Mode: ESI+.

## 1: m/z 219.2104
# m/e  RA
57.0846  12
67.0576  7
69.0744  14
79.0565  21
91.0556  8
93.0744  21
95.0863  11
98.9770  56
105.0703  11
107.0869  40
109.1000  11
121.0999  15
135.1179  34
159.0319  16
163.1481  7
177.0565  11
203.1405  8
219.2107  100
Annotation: Best ion formula, uncertain: C16H27+. The call may need more than this one scan. It comes off at 10.7 min.

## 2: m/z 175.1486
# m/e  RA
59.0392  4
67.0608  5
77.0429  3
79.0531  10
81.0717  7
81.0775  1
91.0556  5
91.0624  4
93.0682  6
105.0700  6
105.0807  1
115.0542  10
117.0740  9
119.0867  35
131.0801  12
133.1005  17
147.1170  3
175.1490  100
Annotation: The ion is C13H19+. This scan alone may not settle the call. It comes off at 10.7 min.

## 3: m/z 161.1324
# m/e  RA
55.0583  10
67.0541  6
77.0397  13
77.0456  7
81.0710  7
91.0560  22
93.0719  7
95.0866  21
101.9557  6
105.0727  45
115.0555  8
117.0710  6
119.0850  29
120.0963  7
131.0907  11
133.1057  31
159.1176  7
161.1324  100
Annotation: The ion is C12H17+. This scan alone may not settle the call. It comes off at 10.7 min.

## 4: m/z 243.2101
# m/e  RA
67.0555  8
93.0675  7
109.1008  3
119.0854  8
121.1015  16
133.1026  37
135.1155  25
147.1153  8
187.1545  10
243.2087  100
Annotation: Fragments with one fitting formula: 121.1015 C9H13+, 119.0854 C9H11+, 109.1008 C8H13+. No formula scored well. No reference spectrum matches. It comes off at 10.6 min.

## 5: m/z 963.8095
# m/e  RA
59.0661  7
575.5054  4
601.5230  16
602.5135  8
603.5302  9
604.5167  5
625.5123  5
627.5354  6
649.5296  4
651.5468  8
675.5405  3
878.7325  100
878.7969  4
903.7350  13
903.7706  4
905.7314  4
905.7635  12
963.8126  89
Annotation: Best ion formula, uncertain: C61H107N2O6+. Another ion of the same compound would help confirm this. It comes off at 10.2 min.

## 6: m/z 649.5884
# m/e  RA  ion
81.0711  3  C6H9+
135.1182  2  C10H15+
161.1325  1  C12H17+
179.1826  1
233.2294  2
243.2095  2
287.2755  1  C21H35+
299.2693  1
313.2851  1
347.2981  3
361.3109  11  C24H41O2+
369.3512  22  C27H45+
373.3091  6  C25H41O2+
387.3210  1
387.3350  1
441.3714  2  C30H49O2+
455.3945  1
649.5897  100  C45H77O2+ (precursor)
Annotation: Tentatively the lipid CE 18:2 (C45H76O2, [M+H]+). It comes off at 10.7 min.

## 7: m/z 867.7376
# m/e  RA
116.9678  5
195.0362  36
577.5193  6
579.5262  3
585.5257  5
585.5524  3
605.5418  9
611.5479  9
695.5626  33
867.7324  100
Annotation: The ion is C54H100NaO6+. Another ion of the same compound would help confirm this. It comes off at 10.5 min.

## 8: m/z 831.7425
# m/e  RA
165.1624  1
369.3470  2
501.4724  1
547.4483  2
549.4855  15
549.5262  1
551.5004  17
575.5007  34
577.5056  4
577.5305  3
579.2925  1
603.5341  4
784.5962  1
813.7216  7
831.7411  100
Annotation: Best ion formula, uncertain: C53H99O6+. Another ion of the same compound would help confirm this. It comes off at 10.4 min.

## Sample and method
Organism listed for the study: Homo sapiens/Rattus norvegicus
Method: QTOF positive mode
Study: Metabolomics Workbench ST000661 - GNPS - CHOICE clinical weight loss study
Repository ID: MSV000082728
